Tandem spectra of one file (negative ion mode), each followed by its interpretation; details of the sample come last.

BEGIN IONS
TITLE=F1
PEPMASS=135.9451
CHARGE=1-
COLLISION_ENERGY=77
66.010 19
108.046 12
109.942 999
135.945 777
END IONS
Likely inorganic or metal-containing ion. Elutes at 11.4 min.

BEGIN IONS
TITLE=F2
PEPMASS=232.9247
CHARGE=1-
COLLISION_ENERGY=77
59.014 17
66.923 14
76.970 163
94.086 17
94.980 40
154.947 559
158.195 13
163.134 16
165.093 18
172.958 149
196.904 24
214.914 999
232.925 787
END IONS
Likely inorganic or metal-containing ion. Elutes at 11.4 min.

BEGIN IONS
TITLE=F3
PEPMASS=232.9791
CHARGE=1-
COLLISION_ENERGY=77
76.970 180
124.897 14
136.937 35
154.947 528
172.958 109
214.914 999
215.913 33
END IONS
Likely inorganic or metal-containing ion. The spectrum may be mixed. Elutes at 11.4 min.

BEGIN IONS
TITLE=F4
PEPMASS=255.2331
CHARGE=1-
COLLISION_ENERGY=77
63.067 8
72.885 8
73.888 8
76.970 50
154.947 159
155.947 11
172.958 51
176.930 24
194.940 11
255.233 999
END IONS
Ion formula C16H31O2-; adduct and structure open. Elutes at 11.4 min.

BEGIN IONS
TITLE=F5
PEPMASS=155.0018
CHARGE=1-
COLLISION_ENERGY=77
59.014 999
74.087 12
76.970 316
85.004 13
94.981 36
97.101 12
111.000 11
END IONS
Ion formula probably C3H7O5S-. This spectrum alone may not be enough to confirm it. Elutes at 11.4 min.
Candidates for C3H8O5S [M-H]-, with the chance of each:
LLQ, O=S(=O)(O)CC(O)CO: 0.45
2,2-dihydroxypropane-1-sulfonic acid, CC(O)(O)CS(=O)(=O)O: 0.03
something else: 0.52
Assigned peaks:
m/z 59.014 C2H3O2- (CH4O3S lost)
m/z 76.970 CHO2S- (C2H6O3 lost)

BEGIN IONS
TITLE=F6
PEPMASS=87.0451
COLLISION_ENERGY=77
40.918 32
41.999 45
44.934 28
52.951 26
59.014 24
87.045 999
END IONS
Ion formula probably C4H7O2-. The spectrum may be mixed. Elutes at 11.4 min.

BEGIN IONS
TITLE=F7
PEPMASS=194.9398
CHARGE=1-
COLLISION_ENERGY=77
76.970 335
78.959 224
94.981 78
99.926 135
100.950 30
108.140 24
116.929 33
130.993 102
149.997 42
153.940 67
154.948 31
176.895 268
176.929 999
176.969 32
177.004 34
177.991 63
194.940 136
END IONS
Likely inorganic or metal-containing ion. The spectrum may be mixed. Elutes at 11.5 min.

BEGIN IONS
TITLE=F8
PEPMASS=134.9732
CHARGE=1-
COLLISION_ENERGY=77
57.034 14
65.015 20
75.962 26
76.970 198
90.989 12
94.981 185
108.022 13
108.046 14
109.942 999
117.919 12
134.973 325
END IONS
Likely inorganic or metal-containing ion. Elutes at 11.4 min.

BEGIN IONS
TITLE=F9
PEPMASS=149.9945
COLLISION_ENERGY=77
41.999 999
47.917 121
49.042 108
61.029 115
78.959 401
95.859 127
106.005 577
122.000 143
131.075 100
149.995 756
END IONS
Ion C5N3O3-, likely [M-H]- of C5HN3O3; structure open. Elutes at 11.4 min.

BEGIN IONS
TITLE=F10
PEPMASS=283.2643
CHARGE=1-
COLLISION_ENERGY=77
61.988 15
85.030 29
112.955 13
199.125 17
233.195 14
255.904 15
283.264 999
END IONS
Ion formula probably C18H35O2-. Elutes at 11.4 min.

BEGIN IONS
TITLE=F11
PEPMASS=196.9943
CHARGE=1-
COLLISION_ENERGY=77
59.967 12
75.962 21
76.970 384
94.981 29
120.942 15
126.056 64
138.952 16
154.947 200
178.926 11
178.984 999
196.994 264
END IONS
Likely inorganic or metal-containing ion. Elutes at 11.4 min.

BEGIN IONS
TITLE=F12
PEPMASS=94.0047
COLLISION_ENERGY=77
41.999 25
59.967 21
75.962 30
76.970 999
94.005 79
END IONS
Likely inorganic or metal-containing ion. Elutes at 11.4 min.

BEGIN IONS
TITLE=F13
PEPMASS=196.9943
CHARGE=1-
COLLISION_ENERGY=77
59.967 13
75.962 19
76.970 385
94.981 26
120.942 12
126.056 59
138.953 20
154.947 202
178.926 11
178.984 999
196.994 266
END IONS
Likely inorganic or metal-containing ion. Elutes at 11.5 min.

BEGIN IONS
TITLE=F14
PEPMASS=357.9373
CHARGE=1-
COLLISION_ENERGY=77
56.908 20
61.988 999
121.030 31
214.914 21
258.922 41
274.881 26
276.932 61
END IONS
Ranked ion formulas (unconfirmed): C12H6BrFNO6- (score 0.20, explains 64%). Elutes at 11.4 min.

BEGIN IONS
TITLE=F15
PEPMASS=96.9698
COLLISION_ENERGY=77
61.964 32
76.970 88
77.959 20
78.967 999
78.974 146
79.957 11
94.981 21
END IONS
Likely inorganic or metal-containing ion. The spectrum may be mixed. Elutes at 11.4 min.

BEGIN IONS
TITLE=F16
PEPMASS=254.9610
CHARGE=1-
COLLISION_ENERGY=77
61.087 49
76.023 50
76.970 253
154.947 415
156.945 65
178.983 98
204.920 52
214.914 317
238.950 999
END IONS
Likely inorganic or metal-containing ion. The spectrum may be mixed. Elutes at 11.4 min.

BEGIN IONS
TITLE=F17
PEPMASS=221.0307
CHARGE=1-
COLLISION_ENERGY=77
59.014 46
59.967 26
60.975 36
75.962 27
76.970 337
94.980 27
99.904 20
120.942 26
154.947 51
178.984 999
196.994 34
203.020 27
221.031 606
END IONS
Likely inorganic or metal-containing ion. Elutes at 11.4 min.

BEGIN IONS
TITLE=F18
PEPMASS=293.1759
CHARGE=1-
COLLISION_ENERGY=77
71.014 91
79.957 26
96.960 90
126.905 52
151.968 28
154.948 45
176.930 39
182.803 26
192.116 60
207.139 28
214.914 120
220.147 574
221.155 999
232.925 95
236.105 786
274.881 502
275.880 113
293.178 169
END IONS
Ranked ion formulas (unconfirmed): C17H25O4- (score 0.83, explains 51%). Assuming C17H25O4-: fragment formulas: 221.155 C14H21O2-, 71.014 C3H3O2-. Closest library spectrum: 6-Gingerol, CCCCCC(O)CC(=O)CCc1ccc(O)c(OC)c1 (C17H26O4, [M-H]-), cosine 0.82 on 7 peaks; too weak to name it. Elutes at 11.5 min.

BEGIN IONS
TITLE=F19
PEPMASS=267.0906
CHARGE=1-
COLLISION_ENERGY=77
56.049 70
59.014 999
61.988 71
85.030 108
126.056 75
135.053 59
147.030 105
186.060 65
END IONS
Ion formula probably C10H19O6S-. This scan alone may not settle the call. Elutes at 11.4 min.
Assigned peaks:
m/z 59.014 C2H3O2-
m/z 85.030 C4H5O2-
m/z 147.030 C5H7O5-

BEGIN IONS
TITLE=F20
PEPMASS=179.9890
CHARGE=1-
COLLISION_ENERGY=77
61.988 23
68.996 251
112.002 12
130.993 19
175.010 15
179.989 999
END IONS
Ion formula probably C3F6NO-. Elutes at 11.4 min.
Candidates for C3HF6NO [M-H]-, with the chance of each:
2,2,2-trifluoro-N-(trifluoromethyl)acetamide, O=C(NC(F)(F)F)C(F)(F)F: 0.21
N-(1,1,1,3,3,3-hexafluoropropan-2-ylidene)hydroxylamine, ON=C(C(F)(F)F)C(F)(F)F: 0.16
something else: 0.63
Assigned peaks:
m/z 68.996 CF3-
m/z 130.993 C3F5- (FNO lost)
m/z 179.989 C3F6NO- precursor

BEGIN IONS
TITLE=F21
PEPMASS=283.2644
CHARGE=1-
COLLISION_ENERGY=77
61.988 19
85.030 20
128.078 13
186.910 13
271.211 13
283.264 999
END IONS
Ion formula probably C18H35O2-. Elutes at 11.5 min.

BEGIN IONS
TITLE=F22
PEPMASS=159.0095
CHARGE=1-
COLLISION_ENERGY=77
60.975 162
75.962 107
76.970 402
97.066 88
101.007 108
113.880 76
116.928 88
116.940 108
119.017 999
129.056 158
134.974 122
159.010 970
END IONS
Unknown. Elutes at 11.4 min.

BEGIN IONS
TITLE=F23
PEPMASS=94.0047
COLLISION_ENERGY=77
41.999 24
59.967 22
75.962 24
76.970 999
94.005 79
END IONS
Likely inorganic or metal-containing ion. Elutes at 11.4 min.

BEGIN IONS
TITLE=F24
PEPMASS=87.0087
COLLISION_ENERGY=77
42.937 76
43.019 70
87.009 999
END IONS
Ion formula C3H3O3-; adduct and structure open. Elutes at 11.4 min.

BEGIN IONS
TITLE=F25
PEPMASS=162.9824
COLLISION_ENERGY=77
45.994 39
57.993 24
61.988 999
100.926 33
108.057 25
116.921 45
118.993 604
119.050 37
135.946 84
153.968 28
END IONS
Ion formula probably C3F5O2-. This spectrum alone may not be enough to confirm it. Some main peaks are unassigned, so the spectrum may be mixed. Elutes at 11.4 min.

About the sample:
Organism or sample type: Mus musculus
Mass spectrometer: Thermo orbitrap exploris 240
Study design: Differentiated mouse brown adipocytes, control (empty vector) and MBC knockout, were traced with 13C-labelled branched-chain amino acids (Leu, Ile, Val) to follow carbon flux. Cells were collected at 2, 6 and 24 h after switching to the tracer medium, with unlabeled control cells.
Sample: genotype: control (empty vector); treatment: unlabeled BCAA; material: differentiated brown adipocytes; chromatography: HILIC; ACQUITY UPLC BEH Amide (100 × 2.1mm, 1.7um)
Title: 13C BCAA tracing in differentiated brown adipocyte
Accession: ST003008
